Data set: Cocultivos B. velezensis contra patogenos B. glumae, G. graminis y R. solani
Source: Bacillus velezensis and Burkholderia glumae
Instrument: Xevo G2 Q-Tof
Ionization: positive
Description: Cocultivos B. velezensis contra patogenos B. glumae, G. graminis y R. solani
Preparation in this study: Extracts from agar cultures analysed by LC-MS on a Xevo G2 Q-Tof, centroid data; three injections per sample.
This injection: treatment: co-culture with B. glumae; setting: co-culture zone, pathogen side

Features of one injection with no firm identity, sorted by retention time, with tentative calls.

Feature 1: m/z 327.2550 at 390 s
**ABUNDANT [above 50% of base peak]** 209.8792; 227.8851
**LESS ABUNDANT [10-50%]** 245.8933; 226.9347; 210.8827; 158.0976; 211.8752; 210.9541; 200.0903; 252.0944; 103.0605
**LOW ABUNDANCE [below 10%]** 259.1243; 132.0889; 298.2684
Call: Small ions: 158.0976 C11H12N+. Formula: undetermined. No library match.

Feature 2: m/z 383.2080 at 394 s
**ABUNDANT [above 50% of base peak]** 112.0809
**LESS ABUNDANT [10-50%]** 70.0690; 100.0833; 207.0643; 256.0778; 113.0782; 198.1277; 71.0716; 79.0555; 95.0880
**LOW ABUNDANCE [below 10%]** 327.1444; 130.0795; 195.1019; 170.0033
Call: Tentative composition C18H32NaO7+. This spectrum alone may not be enough to confirm it. Much of the strong signal is not assigned to this ion.

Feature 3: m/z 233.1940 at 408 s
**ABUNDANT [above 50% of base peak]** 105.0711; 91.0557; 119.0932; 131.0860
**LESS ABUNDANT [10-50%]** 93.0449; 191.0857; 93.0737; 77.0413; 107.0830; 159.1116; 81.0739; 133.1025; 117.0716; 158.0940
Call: Formula: undetermined. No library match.

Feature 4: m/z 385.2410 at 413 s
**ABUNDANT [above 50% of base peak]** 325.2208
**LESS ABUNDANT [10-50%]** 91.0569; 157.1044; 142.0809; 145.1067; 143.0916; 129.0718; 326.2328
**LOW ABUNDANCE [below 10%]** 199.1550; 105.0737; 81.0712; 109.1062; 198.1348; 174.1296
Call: Tentative composition C24H33O4+. Much of the strong signal is not assigned to this ion.

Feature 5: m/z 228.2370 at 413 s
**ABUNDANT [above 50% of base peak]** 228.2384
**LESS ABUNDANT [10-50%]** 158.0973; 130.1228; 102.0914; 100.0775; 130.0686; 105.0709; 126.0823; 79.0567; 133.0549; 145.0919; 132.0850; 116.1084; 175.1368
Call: Formula: undetermined. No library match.

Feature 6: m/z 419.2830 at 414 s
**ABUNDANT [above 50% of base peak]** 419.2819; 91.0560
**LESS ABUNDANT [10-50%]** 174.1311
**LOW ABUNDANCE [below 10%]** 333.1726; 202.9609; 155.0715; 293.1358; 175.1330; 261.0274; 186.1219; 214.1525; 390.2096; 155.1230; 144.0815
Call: Tentative composition C25H39O5+. A better scan would help confirm this.

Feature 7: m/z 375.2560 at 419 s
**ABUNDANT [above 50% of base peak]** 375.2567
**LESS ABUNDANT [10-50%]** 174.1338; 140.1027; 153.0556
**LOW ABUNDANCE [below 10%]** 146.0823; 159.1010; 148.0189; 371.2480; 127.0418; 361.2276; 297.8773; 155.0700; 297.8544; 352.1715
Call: Tentative composition C23H35O4+. A better scan would help confirm this.

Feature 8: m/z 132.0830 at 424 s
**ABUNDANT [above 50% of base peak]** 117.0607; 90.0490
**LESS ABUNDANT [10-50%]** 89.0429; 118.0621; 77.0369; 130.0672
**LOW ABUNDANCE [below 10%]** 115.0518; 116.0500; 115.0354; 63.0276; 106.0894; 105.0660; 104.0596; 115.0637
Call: Small ions: 116.0500 C8H6N+. Formula: undetermined. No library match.

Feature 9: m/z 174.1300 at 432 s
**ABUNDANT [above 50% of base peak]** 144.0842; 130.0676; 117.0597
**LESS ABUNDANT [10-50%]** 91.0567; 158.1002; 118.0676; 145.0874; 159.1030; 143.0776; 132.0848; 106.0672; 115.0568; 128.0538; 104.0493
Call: Precursor loses C4H8 to 118.0676, C3H9N to 115.0568, C5H8 to 106.0672. Formula: undetermined. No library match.

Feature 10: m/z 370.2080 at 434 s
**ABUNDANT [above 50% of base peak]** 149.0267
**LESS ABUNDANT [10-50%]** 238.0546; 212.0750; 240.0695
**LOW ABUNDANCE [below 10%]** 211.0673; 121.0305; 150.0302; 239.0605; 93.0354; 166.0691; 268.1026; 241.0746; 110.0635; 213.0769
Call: Candidate ion formulas, none certain: C19H32NO4S+, score 0.33. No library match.

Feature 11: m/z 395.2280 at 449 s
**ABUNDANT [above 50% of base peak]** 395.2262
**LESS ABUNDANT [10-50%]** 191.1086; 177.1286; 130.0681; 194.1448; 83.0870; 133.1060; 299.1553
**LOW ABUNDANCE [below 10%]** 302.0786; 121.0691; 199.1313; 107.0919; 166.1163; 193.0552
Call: Formula: undetermined. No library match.

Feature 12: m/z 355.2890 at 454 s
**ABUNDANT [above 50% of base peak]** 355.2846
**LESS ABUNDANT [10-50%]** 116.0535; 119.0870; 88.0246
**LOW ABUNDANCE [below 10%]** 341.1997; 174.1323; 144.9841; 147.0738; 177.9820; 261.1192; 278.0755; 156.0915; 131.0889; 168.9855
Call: Small ions: 119.0870 C9H11+. Formula: undetermined. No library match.

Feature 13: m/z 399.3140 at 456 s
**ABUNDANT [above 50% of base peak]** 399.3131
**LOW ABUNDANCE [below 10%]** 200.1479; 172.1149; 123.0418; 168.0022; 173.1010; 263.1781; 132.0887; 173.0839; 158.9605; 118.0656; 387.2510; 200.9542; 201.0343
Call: Small ions: 118.0656 C8H8N+. Formula: undetermined. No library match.

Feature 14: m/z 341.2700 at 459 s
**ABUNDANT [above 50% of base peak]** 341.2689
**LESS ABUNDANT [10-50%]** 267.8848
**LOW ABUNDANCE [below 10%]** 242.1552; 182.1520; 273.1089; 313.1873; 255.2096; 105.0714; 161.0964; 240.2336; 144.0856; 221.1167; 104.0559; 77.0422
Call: Formula: undetermined. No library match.

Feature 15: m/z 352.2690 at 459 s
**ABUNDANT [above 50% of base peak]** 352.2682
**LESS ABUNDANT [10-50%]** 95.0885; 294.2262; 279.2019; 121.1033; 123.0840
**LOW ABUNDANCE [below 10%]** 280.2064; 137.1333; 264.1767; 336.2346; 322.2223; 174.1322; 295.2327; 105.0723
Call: Small ions: 137.1333 C10H17+. Formula: undetermined. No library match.

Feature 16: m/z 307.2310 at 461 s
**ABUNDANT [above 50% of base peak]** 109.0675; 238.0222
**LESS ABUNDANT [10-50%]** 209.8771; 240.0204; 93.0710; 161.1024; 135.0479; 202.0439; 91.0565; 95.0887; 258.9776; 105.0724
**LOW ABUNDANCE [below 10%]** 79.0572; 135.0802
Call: Small ions: 93.0710 C7H9+. Formula: undetermined. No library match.

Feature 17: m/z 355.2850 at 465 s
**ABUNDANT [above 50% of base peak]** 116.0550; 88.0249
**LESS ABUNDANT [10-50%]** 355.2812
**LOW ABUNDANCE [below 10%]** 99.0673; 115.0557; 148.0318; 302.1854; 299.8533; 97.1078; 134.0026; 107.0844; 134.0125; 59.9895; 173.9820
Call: Small ions: 115.0557 C9H7+, 99.0673 C3H7N4+. Formula: undetermined. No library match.

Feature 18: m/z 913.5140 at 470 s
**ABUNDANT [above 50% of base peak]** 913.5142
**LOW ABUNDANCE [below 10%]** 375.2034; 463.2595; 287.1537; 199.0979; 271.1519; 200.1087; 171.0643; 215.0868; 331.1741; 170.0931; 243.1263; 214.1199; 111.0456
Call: Small ions: 170.0931 C7H12N3O2+, 111.0456 C6H7O2+. Formula: undetermined. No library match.

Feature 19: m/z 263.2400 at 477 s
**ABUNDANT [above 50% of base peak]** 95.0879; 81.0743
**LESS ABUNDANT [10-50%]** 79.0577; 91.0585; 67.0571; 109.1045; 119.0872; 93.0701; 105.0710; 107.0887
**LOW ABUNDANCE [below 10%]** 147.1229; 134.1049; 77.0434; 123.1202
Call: Tentative composition C18H31O+. A better scan would help confirm this. Much of the strong signal is not assigned to this ion.

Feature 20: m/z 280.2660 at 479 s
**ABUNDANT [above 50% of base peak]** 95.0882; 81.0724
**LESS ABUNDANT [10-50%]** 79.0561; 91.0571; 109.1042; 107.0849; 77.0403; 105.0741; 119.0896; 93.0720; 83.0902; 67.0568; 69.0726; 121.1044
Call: Tentative composition C18H34NO+. This ion alone may not settle the call. Much of the strong signal is not assigned to this ion.

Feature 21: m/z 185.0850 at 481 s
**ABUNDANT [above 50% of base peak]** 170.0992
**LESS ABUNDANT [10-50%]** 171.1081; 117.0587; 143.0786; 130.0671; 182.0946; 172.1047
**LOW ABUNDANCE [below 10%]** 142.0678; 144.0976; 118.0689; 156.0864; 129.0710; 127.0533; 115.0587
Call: Small ions: 129.0710 C10H9+. Formula: undetermined. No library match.

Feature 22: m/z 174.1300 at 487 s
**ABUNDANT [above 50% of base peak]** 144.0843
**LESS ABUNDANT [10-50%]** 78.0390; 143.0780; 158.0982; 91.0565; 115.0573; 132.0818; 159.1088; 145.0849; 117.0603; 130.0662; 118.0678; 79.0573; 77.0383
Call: Precursor loses C3H6 to 132.0818, C4H8 to 118.0678. Small ions: 158.0982 C11H12N+, 132.0818 C9H10N+, 130.0662 C9H8N+. Formula: undetermined. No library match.

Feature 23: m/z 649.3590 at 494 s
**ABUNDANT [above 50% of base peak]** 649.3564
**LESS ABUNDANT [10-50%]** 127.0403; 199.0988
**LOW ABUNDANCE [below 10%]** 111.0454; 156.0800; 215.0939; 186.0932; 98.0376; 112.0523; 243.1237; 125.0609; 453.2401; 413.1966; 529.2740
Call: Small ions: 127.0403 C6H7O3+, 125.0609 C7H9O2+, 111.0454 C6H7O2+. Formula: undetermined. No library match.

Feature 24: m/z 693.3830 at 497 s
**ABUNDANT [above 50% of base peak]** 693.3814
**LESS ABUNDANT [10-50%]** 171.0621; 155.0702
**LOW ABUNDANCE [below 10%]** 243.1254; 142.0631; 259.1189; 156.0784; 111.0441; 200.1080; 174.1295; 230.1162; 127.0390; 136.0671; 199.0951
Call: Small ions: 174.1295 C12H16N+. Formula: undetermined. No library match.

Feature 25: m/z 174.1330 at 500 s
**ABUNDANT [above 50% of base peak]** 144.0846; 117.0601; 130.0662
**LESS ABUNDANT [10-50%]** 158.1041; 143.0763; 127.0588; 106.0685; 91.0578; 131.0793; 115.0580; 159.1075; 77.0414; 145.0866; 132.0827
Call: Precursor loses C3H9N to 115.0580. Formula: undetermined. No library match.

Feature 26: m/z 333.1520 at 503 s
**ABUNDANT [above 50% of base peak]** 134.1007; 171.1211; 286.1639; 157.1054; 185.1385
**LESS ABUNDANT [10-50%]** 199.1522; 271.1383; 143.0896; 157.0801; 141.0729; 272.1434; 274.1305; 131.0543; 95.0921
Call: Formula: undetermined. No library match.

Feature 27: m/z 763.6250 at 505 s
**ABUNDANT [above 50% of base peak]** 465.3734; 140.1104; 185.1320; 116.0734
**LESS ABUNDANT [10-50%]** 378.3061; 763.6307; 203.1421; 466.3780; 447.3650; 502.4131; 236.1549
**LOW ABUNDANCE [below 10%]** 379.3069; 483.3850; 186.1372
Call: Tentative composition C45H83N2O7+.

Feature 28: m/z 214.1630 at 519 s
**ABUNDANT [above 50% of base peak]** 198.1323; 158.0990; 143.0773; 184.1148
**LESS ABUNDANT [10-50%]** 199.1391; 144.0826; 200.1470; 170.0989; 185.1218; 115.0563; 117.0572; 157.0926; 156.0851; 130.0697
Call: Precursor loses C4H8 to 158.0990. Formula: undetermined. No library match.

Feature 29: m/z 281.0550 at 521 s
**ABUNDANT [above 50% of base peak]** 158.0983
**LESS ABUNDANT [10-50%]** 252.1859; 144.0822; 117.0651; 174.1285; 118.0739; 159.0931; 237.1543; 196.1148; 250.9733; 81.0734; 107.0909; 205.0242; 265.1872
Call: Formula: undetermined. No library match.
